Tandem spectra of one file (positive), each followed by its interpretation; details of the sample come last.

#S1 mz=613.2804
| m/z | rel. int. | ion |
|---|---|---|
| 462.2671 | 100 |  |
| 337.2515 | 52 |  |
| 126.0219 | 50 | C2H8NO3S+ |
| 59.0495 | 43 | C3H7O+ |
| 463.2732 | 41 |  |
| 480.2758 | 38 |  |
| 319.2421 | 29 |  |
| 498.2997 | 21 |  |
| 115.0766 | 18 |  |
| 227.1468 | 18 | C13H23OS+ |
| 209.1354 | 17 | C13H21S+ |
| 117.0923 | 16 |  |
| 481.2937 | 13 | C22H45N2O7S+ |
| 338.2612 | 13 | C24H34O+• |
| 208.0654 | 10 |  |
| 464.2787 | 7 |  |
| 159.1181 | 7 |  |
| 313.1542 | 6 | C18H21N2O3+ |
Result: Tentatively 3-Sulfocholyltaurine, CC(CCC(=O)NCCS(=O)(=O)O)C1CCC2C3C(O)CC4CC(OS(=O)(=O)O)CCC4(C)C3CC(O)C12C or a related isomer (C26H45NO10S2, [M+NH4]+). Estimated probability 0.52. Elutes at 4.8 min.
Candidates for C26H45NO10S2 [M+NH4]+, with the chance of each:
3-Sulfocholyltaurine, CC(CCC(=O)NCCS(=O)(=O)O)C1CCC2C3C(O)CC4CC(OS(=O)(=O)O)CCC4(C)C3CC(O)C12C (0.27)
CC(CCC(=O)NCCS(=O)(=O)O)C1CCC2C3C(OS(=O)(=O)O)CC4CC(O)CCC4(C)C3CC(O)C12C (0.14)
CC(CCC(=O)NCCS(=O)(=O)O)C1CCC2C3C(O)CC4CC(O)CCC4(C)C3CC(OS(=O)(=O)O)C12C (in silico) (0.03)
not listed (0.56)

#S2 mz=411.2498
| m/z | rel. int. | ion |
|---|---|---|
| 411.2505 | 100 | C24H36NaO4+ (precursor) |
| 155.0106 | 3 |  |
| 95.0855 | 1 | C7H11+ |
| 81.0707 | 1 | C6H9+ |
| 395.3026 | 1 |  |
| 378.1886 | 1 |  |
| 357.2810 | 1 |  |
| 109.1025 | 1 |  |
| 133.0667 | 1 |  |
| 159.1189 | 1 |  |
| 107.0859 | 1 | C8H11+ |
Result: Ion C24H36NaO4+, likely [M+Na]+ of C24H36O4; structure open. A better scan would help confirm this. Estimated probability 0.71. Elutes at 5.0 min.

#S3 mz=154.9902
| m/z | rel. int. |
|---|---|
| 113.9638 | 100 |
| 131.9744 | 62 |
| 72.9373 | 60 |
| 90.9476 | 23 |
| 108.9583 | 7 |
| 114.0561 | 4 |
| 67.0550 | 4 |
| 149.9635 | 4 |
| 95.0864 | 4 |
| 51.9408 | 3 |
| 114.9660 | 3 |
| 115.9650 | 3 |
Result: Reads as inorganic or metal-containing ion. Estimated probability 0.80. Elutes at 4.8 min.

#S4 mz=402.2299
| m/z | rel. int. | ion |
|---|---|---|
| 277.2154 | 100 | C18H29O2+ |
| 126.0221 | 67 | C2H8NO3S+ |
| 121.1011 | 33 | C9H13+ |
| 81.0699 | 28 | C6H9+ |
| 135.1170 | 27 | C10H15+ |
| 93.0699 | 23 | C7H9+ |
| 402.2296 | 23 | C20H36NO5S+ (precursor) |
| 95.0855 | 22 | C7H11+ |
| 109.1013 | 21 | C8H13+ |
| 278.2191 | 20 |  |
| 67.0545 | 20 | C5H7+ |
| 107.0867 | 19 |  |
| 367.2994 | 17 |  |
| 133.1030 | 16 |  |
| 147.1167 | 13 | C11H15+ |
| 69.0702 | 10 | C5H9+ |
| 149.1345 | 10 |  |
| 175.1506 | 10 | C10H23S+ |
Result: A weak lead: FA 18:3;O amide of taurine, C20H35NO5S, [M+H]+. Estimated probability 0.62. Elutes at 4.8 min.

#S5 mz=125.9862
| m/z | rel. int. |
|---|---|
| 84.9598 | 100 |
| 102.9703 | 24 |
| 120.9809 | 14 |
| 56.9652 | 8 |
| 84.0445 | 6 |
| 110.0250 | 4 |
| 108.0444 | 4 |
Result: Likely calcium adduct ion: CaC3H4NO2+. Estimated probability 0.65. Elutes at 4.7 min.

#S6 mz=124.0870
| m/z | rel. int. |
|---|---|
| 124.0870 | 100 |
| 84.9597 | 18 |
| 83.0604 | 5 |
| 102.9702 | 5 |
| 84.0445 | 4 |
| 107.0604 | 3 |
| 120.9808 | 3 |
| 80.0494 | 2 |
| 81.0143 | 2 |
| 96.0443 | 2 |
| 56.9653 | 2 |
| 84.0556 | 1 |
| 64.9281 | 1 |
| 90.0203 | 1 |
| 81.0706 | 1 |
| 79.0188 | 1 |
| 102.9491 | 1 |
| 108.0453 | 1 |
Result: Ion formula C6H10N3+; adduct and structure open. A better scan would help confirm this. Elutes at 5.0 min.

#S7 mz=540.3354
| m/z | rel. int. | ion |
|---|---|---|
| 504.3140 | 100 | C29H46NO4S+ loss of 2 H2O |
| 379.3003 | 57 | C27H39O+ |
| 201.1643 | 54 | C15H21+ |
| 126.0221 | 45 | C2H8NO3S+ |
| 505.3167 | 44 |  |
| 175.1482 | 31 | C13H19+ |
| 95.0863 | 30 | C7H11+ |
| 161.1326 | 30 | C12H17+ |
| 159.1168 | 29 | C12H15+ |
| 81.0699 | 29 | C6H9+ |
| 147.1171 | 28 | C11H15+ |
| 109.1024 | 23 |  |
| 149.1344 | 23 |  |
| 121.1025 | 23 |  |
| 351.3109 | 22 |  |
| 215.1827 | 22 | C13H27S+ |
| 135.1183 | 22 |  |
| 145.1030 | 21 |  |
Result: Ion formula C29H50NO6S+; adduct and structure open. A better scan would help confirm this. Estimated probability 0.97. Elutes at 4.8 min.

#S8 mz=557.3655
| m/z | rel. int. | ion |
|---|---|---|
| 504.3138 | 100 | C29H46NO4S+ loss of 2 H2O + NH3 |
| 505.3195 | 37 |  |
| 379.3008 | 29 |  |
| 201.1667 | 21 | C12H25S+ |
| 95.0856 | 20 | C7H11+ |
| 166.0888 | 20 | C6H16NO2S+ |
| 59.0499 | 17 | C3H7O+ |
| 161.1343 | 17 |  |
| 506.3321 | 17 |  |
| 85.0292 | 16 | C4H5O2+ |
| 159.1189 | 15 |  |
| 147.1184 | 14 |  |
| 135.1186 | 13 |  |
| 81.0706 | 13 | C6H9+ |
| 149.1344 | 12 |  |
| 121.1026 | 12 |  |
| 126.0232 | 12 |  |
| 109.1021 | 12 | C8H13+ |
Result: Ion C29H53N2O6S+, likely [M+NH4]+ of C29H49NO6S; structure open. Class: Steroids and steroid derivatives. Estimated probability 0.79. Elutes at 4.8 min.

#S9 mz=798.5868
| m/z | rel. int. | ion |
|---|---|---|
| 391.2838 | 100 | C24H39O4+ |
| 373.2733 | 82 | C24H37O3+ |
| 309.2564 | 74 | C23H33+ |
| 355.2626 | 59 | C24H35O2+ |
| 392.2870 | 28 |  |
| 374.2766 | 23 |  |
| 310.2597 | 19 |  |
| 145.1011 | 19 | C11H13+ |
| 337.2516 | 18 | C24H33O+ |
| 356.2660 | 16 |  |
| 149.1324 | 7 | C11H17+ |
| 215.1791 | 6 | C16H23+ |
| 338.2550 | 5 |  |
| 319.2412 | 5 | C24H31+ |
| 245.1531 | 4 | C16H21O2+ |
| 201.1639 | 4 |  |
| 447.3469 | 3 |  |
| 199.1480 | 3 |  |
Result: Likely 12-Ketolithocholic acid, CC(CCC(=O)O)C1CCC2C3CCC4CC(O)CCC4(C)C3CC(=O)C12C or a close isomer (C24H38O4, [2M+NH4]+). This ion alone may not settle the call. Estimated probability 0.78. Elutes at 4.9 min.

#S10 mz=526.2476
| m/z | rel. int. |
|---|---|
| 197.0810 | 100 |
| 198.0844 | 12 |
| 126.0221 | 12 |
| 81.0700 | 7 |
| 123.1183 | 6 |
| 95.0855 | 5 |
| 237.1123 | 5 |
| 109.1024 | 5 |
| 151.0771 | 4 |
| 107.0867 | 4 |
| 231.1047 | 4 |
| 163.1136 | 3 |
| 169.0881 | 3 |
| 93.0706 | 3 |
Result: Fragments with one fitting formula: 95.0855 C7H11+, 81.0700 C6H9+. Formula: undetermined. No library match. Elutes at 4.8 min.

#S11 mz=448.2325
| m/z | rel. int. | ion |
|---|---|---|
| 133.0649 | 100 | C9H9O+ |
| 297.1322 | 27 | C15H21O6+ |
| 134.0682 | 11 |  |
| 151.0754 | 7 | C9H11O2+ |
| 279.1217 | 6 | C15H19O5+ |
| 415.3205 | 6 |  |
| 298.1364 | 6 |  |
| 271.2049 | 4 | C19H27O+ |
| 397.3101 | 4 |  |
| 107.0856 | 4 | C8H11+ |
| 81.0343 | 4 |  |
| 129.0562 | 4 |  |
| 413.3059 | 4 |  |
| 395.2954 | 4 |  |
| 69.0339 | 3 |  |
| 95.0857 | 3 |  |
Result: Ion C24H34NO7+, likely [M+NH4]+ of C24H30O7; structure open. Estimated probability 0.89. Elutes at 4.7 min.

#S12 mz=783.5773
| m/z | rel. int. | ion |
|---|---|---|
| 357.2785 | 100 | C24H37O2+ |
| 355.2630 | 62 | C24H35O2+ |
| 373.2736 | 57 | C24H37O3+ |
| 309.2566 | 39 | C23H33+ |
| 356.2663 | 20 |  |
| 337.2520 | 20 | C24H33O+ |
| 339.2683 | 19 | C24H35O+ |
| 391.2842 | 19 | C24H39O4+ |
| 374.2772 | 19 |  |
| 358.2820 | 16 |  |
| 145.1013 | 15 | C11H13+ |
| 135.1170 | 15 | C10H15+ |
| 310.2600 | 12 |  |
| 149.1325 | 11 | C11H17+ |
| 161.1323 | 11 | C12H17+ |
| 375.2880 | 10 | C24H39O3+ |
| 147.1189 | 9 |  |
| 215.1792 | 9 | C16H23+ |
Result: Best ion formula, uncertain: C48H79O8+. Estimated probability 0.59. Elutes at 4.9 min.
Candidates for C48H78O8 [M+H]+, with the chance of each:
CC(CCC(=O)OC1CCC2(C)C(C1)CC(O)C1C2CC(O)C2(C)C(C(C)CCC(=O)O)CCC12)C1CCC2C3CCC4CC(O)CCC4(C)C3CC(O)C12C (0.29)
CC(CCC(=O)O)C1CCC2C3C(O)CC4CC(OC(=O)CCC(C)C5CCC6C7C(O)CC8CC(O)CCC8(C)C7CC(O)C56C)CCC4(C)C3CCC12C (0.14)
CC(CCC(=O)OC1CCC2(C)C(C1)CC(O)C1C2CC(O)C2(C)C(C(C)CCC(=O)O)CCC12)C1CCC2C3C(O)CC4CC(O)CCC4(C)C3CCC12C (0.04)
not listed (0.53)

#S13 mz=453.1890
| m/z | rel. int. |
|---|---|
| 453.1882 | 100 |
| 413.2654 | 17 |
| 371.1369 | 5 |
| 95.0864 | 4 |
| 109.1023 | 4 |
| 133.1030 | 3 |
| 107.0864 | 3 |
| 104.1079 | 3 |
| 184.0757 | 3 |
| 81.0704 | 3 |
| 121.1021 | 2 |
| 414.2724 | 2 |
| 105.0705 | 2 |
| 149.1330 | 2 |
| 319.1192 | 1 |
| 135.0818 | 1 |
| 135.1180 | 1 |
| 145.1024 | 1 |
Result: Best ion formula, uncertain: C24H30NaO7+. This ion alone may not settle the call. Elutes at 4.8 min.

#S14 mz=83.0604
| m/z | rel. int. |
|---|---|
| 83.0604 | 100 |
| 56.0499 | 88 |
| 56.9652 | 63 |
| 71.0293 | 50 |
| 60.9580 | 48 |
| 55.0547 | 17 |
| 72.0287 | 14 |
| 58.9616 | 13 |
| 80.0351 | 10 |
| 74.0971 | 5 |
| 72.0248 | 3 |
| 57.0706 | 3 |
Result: Ion formula C4H7N2+; adduct and structure open. A better scan would help confirm this. Elutes at 4.8 min.

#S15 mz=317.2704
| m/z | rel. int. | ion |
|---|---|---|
| 253.1947 | 100 |  |
| 83.0856 | 60 | C6H11+ |
| 97.1011 | 57 | C7H13+ |
| 69.0701 | 56 | C5H9+ |
| 81.0700 | 53 | C6H9+ |
| 159.1169 | 52 | C12H15+ |
| 95.0855 | 51 | C7H11+ |
| 271.2050 | 47 |  |
| 109.1014 | 39 | C8H13+ |
| 147.1168 | 38 | C11H15+ |
| 121.1012 | 37 | C9H13+ |
| 133.1029 | 36 |  |
| 107.0855 | 31 | C8H11+ |
| 93.0708 | 29 | C7H9+ |
| 161.1324 | 28 | C12H17+ |
| 119.0855 | 28 | C9H11+ |
| 299.2048 | 27 |  |
| 123.1170 | 27 | C9H15+ |
Result: Ion formula C18H37O4+; adduct and structure open. Class: Fatty Acyls. Estimated probability 1.00. Elutes at 4.8 min.

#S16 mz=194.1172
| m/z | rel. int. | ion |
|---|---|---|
| 167.0702 | 100 |  |
| 194.1177 | 90 | C11H16NO2+ (precursor) |
| 95.0491 | 65 | C6H7O+ loss of C5H9NO |
| 135.1169 | 61 | C10H15+ loss of CHNO2 |
| 135.0442 | 46 | C8H7O2+ loss of C3H9N |
| 81.0700 | 42 | C6H9+ |
| 93.0698 | 19 | C7H9+ |
| 177.1273 | 18 |  |
| 149.0599 | 18 | C9H9O2+ loss of C2H7N |
| 58.0655 | 16 | C3H8N+ |
| 133.1014 | 14 | C10H13+ loss of CH3NO2 |
| 95.0854 | 14 | C7H11+ loss of C4H5NO2 |
| 149.1324 | 12 |  |
| 107.0855 | 11 | C8H11+ loss of C3H5NO2 |
| 123.0805 | 11 | C8H11O+ loss of C3H5NO |
| 159.1166 | 10 |  |
| 79.0543 | 7 | C6H7+ |
| 168.0741 | 7 |  |
Result: Ion formula C11H16NO2+; adduct and structure open. Estimated probability 0.94. Elutes at 5.1 min.

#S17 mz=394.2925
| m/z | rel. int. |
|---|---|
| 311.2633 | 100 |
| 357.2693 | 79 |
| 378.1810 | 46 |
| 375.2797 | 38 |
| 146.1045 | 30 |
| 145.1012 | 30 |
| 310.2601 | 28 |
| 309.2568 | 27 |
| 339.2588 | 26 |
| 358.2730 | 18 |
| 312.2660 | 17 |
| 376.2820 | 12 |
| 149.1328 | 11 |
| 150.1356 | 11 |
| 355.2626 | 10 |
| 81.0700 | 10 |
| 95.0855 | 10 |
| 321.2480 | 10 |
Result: Best ion formula, uncertain: C23H40NO4+. A better scan would help confirm this. Elutes at 4.9 min.

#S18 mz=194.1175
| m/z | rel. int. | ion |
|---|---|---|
| 194.1177 | 100 | C11H16NO2+ (precursor) |
| 135.0442 | 59 | C8H7O2+ loss of C3H9N |
| 58.0655 | 18 | C3H8N+ |
| 113.9637 | 10 |  |
| 57.0702 | 7 | C4H9+ |
| 109.1012 | 7 | C8H13+ loss of C3H3NO2 |
| 131.9747 | 6 |  |
| 149.1324 | 5 |  |
| 95.0864 | 5 | C7H11+ loss of C4H5NO2 |
| 136.0498 | 5 |  |
| 93.0709 | 4 | C7H9+ |
| 149.9632 | 4 |  |
| 167.1454 | 3 |  |
| 109.9600 | 3 |  |
| 172.9798 | 3 |  |
| 107.0503 | 3 |  |
| 125.9655 | 3 |  |
| 125.0971 | 3 |  |
Result: Ion C11H16NO2+, likely [M+H]+ of C11H15NO2; structure open. Estimated probability 0.80. Elutes at 4.7 min.
Candidates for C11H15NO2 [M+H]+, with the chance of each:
CNC(C)Cc1cccc(C(=O)O)c1 (in silico) (0.05)
4-[2-(methylamino)propyl]benzoic acid, CNC(C)Cc1ccc(C(=O)O)cc1 (0.04)
Butyl 4-aminobenzoate, CCCCOC(=O)c1ccc(N)cc1 (0.03)
not listed (0.88)

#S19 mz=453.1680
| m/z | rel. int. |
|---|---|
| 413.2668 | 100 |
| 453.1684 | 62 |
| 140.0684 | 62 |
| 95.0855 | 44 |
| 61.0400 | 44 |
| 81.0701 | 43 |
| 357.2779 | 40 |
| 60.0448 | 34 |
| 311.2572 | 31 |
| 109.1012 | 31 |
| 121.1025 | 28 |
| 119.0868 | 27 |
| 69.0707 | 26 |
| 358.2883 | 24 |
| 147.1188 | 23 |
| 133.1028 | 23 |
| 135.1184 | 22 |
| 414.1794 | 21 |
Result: Fragments with one fitting formula: 109.1012 C8H13+, 95.0855 C7H11+, 81.0701 C6H9+, 69.0707 C5H9+, 60.0448 C2H6NO+. Formula: undetermined. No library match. Elutes at 5.0 min.

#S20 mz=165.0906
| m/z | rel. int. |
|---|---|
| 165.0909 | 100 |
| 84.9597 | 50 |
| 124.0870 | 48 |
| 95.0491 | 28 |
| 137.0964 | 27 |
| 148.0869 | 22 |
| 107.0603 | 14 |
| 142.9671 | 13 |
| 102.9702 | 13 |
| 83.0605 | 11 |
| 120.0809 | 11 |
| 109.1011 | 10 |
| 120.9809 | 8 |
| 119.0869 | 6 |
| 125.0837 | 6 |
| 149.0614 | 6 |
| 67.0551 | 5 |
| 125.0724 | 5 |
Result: Neutral losses: CO to 137.0964. Fragments with one fitting formula: 137.0964 C9H13O+, 120.0809 C8H10N+, 109.1011 C8H13+, 107.0603 C6H7N2+, 67.0551 C5H7+. Formula: undetermined. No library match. Elutes at 5.0 min.

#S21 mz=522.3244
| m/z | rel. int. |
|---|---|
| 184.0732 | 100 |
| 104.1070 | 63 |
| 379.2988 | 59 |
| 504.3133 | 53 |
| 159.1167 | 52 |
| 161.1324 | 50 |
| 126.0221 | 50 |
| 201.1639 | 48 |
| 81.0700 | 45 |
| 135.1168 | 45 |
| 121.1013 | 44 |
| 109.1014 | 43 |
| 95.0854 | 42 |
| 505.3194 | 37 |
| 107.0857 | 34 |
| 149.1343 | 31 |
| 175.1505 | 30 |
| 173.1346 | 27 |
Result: Neutral losses: H2O to 504.3133. Fragments with one fitting formula: 161.1324 C12H17+, 159.1167 C12H15+, 135.1168 C10H15+, 121.1013 C9H13+, 109.1014 C8H13+, 107.0857 C8H11+, 104.1070 C5H14NO+, 95.0854 C7H11+, 81.0700 C6H9+. Formula: undetermined. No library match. Elutes at 4.8 min.

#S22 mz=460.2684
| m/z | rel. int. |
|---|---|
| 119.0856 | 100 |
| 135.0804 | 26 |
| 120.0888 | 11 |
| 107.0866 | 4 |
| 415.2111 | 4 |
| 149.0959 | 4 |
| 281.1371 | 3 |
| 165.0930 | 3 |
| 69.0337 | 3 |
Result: Fragments with one fitting formula: 119.0856 C9H11+. Formula: undetermined. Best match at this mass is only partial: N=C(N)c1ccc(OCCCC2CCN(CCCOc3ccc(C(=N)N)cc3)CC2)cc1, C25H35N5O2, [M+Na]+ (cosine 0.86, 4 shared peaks). Elutes at 5.0 min.

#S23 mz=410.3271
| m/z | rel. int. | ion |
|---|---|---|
| 357.2785 | 100 | C24H37O2+ loss of 2 H2O + NH3 |
| 358.2818 | 35 |  |
| 135.1170 | 17 | C10H15+ |
| 161.1324 | 15 | C12H17+ |
| 147.1170 | 9 | C11H15+ |
| 95.0854 | 9 | C7H11+ |
| 149.1325 | 9 | C11H17+ |
| 155.0102 | 9 |  |
| 81.0700 | 8 | C6H9+ |
| 175.1482 | 8 | C13H19+ |
| 121.1012 | 8 | C9H13+ |
| 215.1794 | 7 | C16H23+ |
| 275.1997 | 7 |  |
| 107.0854 | 7 | C8H11+ |
| 109.1013 | 6 | C8H13+ |
| 189.1636 | 6 | C14H21+ |
| 339.2673 | 6 | C24H35O+ loss of H9NO3 |
| 221.1535 | 5 | C14H21O2+ |
Result: Likely Deoxycholic acid, CC(CCC(=O)O)C1CCC2C3CCC4CC(O)CCC4(C)C3CC(O)C12C or a close isomer (C24H40O4, [M+NH4]+). Class: Steroids and steroid derivatives. Estimated probability 0.84. Elutes at 5.0 min.
Candidates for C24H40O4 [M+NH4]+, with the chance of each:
Deoxycholic acid, CC(CCC(=O)O)C1CCC2C3CCC4CC(O)CCC4(C)C3CC(O)C12C (0.41)
Hyodeoxycholic acid, CC(CCC(=O)O)C1CCC2C3CC(O)C4CC(O)CCC4(C)C3CCC12C (0.08)
ChenoDeoxyCholic acid, CC(CCC(=O)O)C1CCC2C3C(O)CC4CC(O)CCC4(C)C3CCC12C (0.08)
CC(CCC(=O)O)C1CCC2C3CCC4CC(O)CCC4(C)C3C(O)CC12C (0.04)
11beta,12beta-Dihydroxy-5beta-cholan-24-oic Acid, CC(CCC(=O)O)C1CCC2C3CCC4CCCCC4(C)C3C(O)C(O)C12C (0.04)
not listed (0.35)

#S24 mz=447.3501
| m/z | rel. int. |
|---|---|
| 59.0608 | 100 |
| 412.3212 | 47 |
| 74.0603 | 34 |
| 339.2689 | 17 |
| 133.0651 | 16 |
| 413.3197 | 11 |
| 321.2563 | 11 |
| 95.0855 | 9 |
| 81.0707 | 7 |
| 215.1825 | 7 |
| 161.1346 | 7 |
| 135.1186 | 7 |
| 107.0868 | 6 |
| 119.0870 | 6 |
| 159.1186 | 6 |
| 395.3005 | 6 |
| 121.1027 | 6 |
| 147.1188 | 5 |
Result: Fragments with one fitting formula: 95.0855 C7H11+, 81.0707 C6H9+, 74.0603 C3H8NO+, 59.0608 C2H7N2+. Formula: undetermined. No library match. Elutes at 4.9 min.

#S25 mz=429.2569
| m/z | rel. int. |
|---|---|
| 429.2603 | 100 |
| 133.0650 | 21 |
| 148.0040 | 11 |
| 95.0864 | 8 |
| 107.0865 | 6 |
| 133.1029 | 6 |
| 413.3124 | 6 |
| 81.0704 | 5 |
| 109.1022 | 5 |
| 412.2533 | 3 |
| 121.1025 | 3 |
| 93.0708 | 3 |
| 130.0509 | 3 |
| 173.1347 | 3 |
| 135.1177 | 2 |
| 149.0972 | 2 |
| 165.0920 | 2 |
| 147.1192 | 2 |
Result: Fragments with one fitting formula: 135.1177 C10H15+, 95.0864 C7H11+, 93.0708 C7H9+, 81.0704 C6H9+. Formula: undetermined. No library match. Elutes at 5.1 min.

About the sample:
Sample origin: Mus musculus
MS platform: Q-Exactive
Study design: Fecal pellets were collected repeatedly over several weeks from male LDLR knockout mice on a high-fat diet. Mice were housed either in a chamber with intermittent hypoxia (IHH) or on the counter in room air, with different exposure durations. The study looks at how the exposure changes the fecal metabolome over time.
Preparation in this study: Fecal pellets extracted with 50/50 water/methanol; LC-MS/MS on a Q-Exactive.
Latitude and longitude as deposited: 32.84 N, 117.26 W
Material: feces
Genotype: LDLR knockout
Cage: 2
Dose: 8 weeks
Time: collection 9
Treatment: intermittent hypoxia (IHH)
Setting: In chamber
Extract: 50/50 water/methanol
Medium: high-fat diet
Data set: Mouse Fecal Metabolites
